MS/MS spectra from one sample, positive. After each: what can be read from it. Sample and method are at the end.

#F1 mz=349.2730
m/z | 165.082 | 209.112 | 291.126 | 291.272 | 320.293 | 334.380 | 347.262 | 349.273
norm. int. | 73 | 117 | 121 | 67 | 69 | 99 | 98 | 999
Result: Ion formula probably C22H37O3+. This scan alone may not settle the call. RT 479 s.

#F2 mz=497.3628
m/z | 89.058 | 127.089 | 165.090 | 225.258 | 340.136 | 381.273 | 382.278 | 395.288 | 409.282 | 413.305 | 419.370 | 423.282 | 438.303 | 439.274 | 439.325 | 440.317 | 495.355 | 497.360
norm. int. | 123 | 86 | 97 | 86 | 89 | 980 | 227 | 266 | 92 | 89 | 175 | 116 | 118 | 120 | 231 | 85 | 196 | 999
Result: Ion formula probably C30H50NaO4+. This scan alone may not settle the call. RT 474 s.

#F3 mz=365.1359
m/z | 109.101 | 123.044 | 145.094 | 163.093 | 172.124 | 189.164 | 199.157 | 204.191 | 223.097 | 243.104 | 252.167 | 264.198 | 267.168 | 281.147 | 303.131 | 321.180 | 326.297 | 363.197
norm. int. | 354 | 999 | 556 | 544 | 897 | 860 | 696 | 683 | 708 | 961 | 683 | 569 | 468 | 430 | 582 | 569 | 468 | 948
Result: Ion formula probably C20H22NaO5+. This scan alone may not settle the call. RT 475 s.

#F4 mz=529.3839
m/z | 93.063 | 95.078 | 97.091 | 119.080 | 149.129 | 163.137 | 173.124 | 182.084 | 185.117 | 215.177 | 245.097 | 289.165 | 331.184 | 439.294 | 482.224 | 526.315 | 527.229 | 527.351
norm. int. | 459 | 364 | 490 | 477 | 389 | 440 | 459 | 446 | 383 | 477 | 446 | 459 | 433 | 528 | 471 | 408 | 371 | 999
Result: Ion formula probably C33H53O5+. This scan alone may not settle the call. Much of the strong signal is not assigned to this ion. RT 483 s.

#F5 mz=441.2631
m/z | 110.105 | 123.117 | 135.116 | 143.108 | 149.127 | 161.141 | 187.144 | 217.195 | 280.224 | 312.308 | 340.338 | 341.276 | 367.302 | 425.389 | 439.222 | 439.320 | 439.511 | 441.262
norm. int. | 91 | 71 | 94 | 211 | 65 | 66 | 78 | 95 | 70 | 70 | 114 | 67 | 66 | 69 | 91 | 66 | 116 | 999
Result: Ion formula probably C27H37O5+. This scan alone may not settle the call. RT 479 s.

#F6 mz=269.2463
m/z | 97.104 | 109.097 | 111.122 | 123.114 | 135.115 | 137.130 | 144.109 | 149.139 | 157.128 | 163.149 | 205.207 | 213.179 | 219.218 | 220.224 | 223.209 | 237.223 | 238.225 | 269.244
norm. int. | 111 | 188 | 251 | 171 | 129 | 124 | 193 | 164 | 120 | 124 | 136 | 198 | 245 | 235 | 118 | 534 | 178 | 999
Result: Unassigned. RT 486 s.

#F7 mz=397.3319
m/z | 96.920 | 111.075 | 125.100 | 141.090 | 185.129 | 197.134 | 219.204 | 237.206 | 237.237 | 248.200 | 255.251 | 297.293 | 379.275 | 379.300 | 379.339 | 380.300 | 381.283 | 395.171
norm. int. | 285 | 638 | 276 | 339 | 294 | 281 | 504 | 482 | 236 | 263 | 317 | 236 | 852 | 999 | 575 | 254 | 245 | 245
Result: Ion formula probably C24H45O4+. This scan alone may not settle the call. RT 484 s.

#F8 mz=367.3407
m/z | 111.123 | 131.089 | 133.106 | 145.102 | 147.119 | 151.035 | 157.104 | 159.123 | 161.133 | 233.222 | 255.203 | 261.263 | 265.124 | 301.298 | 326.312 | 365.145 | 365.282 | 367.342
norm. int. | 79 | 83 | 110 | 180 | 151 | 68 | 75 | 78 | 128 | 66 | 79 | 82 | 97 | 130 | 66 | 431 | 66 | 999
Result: Fragments with one fitting formula: 161.133 C12H17+, 159.123 C6H15N4O+, 145.102 C11H13+. RT 479 s.

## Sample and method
Sample origin: Homo sapiens
Mass spectrometer: maXis
Preparation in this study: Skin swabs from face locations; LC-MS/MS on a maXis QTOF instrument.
Treatment: Colgate facial cleanser
Time: day 1, 4 hours after first use
Material: facial skin swab
Study: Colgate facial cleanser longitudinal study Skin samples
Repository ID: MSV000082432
